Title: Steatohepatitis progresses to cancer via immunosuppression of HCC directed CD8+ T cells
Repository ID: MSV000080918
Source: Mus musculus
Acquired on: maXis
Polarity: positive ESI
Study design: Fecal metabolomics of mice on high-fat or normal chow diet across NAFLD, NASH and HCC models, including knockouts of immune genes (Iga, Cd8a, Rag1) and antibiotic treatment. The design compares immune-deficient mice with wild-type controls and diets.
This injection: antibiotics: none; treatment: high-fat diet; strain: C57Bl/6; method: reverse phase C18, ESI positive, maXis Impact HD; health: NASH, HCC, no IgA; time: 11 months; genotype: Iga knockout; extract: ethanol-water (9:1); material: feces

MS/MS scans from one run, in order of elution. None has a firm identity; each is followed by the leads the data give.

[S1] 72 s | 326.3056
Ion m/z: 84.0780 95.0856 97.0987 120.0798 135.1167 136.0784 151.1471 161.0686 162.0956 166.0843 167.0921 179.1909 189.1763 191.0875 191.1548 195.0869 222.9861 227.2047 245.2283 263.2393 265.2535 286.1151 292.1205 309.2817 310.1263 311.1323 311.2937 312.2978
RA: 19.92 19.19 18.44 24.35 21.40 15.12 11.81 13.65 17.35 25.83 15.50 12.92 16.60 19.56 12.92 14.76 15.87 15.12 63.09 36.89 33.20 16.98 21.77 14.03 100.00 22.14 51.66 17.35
The ion is C20H40NO2+. Much of the strong signal is not assigned to this ion.

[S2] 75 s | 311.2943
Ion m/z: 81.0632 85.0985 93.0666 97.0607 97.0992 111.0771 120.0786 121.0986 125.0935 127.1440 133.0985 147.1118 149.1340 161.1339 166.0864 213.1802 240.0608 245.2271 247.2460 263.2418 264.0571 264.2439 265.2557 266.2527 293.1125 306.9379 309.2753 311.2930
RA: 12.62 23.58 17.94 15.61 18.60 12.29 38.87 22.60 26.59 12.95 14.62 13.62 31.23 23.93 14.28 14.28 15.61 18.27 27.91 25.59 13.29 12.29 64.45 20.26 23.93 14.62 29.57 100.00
Best ion formula, uncertain: C20H39O2+. Much of the strong signal is not assigned to this ion.

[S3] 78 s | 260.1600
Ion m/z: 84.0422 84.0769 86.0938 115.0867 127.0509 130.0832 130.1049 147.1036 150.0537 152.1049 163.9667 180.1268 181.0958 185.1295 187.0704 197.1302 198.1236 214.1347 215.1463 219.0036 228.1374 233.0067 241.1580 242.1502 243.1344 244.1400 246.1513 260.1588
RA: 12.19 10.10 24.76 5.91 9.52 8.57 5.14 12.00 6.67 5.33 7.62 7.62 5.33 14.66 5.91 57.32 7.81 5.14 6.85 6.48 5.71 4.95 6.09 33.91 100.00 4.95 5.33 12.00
assignment: - - - [C5H11N2O+ loss of C6H11NO3] - - - [C10H13N+•] [C8H8NO2+ loss of C3H14N2O2] - - - [C9H13N2O2+ loss of C2H9NO2] - [C7H11N2O4+ loss of C4H11N] - [C9H16N3O2+ loss of C2H6O2] - - - - - - [C11H20N3O3+ loss of H2O] [C11H19N2O4+ loss of NH3] - - [C11H22N3O4+ precursor]
C11H22N3O4+; most likely C11H21N3O4 as [M+H]+. No structure assigned. Likely class: Carboxylic acids and derivatives.
Possible structures (probability): Pyroglutamylleucine, CC(C)CC(NC(=O)C1CCC(=O)N1)C(=O)O as [M+NH4]+: 0.14 | 2,6,9-triamino-4,4-dimethyl-5,9-dioxononanoic acid, CC(C)(CC(N)C(=O)O)C(=O)C(N)CCC(N)=O as [M+H]+: 0.03 | other: 0.83

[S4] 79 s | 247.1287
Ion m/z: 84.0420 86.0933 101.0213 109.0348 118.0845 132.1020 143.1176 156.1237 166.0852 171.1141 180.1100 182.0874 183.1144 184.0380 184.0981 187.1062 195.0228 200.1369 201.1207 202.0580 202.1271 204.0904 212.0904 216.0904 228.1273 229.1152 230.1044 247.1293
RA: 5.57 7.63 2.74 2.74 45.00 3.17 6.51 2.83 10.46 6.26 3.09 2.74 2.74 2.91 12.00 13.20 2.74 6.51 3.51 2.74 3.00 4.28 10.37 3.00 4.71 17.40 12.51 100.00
C10H19N2O5+; most likely C10H18N2O5 as [M+H]+. No structure assigned.

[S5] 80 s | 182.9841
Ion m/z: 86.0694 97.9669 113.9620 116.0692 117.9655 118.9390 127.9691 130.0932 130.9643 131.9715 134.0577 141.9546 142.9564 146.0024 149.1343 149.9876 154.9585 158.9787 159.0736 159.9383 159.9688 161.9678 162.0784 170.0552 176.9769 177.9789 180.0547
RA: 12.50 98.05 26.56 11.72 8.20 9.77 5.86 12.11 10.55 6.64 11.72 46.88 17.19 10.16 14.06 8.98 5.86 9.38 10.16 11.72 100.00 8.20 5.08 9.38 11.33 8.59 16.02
Likely inorganic or metal-containing ion.

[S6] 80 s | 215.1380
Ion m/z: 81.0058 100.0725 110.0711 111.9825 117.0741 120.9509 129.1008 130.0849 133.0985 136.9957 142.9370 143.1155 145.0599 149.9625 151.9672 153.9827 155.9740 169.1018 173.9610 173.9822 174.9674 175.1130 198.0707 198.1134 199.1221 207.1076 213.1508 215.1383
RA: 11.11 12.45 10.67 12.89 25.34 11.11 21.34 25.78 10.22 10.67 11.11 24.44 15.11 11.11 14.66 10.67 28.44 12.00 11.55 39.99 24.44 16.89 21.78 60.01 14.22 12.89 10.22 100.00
Best ion formula, uncertain: C10H19N2O3+. A better scan would help confirm this.

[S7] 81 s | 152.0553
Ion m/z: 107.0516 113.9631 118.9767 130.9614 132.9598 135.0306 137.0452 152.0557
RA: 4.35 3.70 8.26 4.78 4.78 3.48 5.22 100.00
Best ion formula, uncertain: C4H10NO5+. A better scan would help confirm this.

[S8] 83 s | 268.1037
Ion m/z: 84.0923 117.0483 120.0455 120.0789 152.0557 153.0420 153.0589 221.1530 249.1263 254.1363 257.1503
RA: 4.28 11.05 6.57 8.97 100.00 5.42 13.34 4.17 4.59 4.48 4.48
assignment: - - - - [C5H6N5O+ loss of C5H8O3] - - - - - -
C10H14N5O4+; most likely C10H13N5O4 as [M+H]+. No structure assigned.
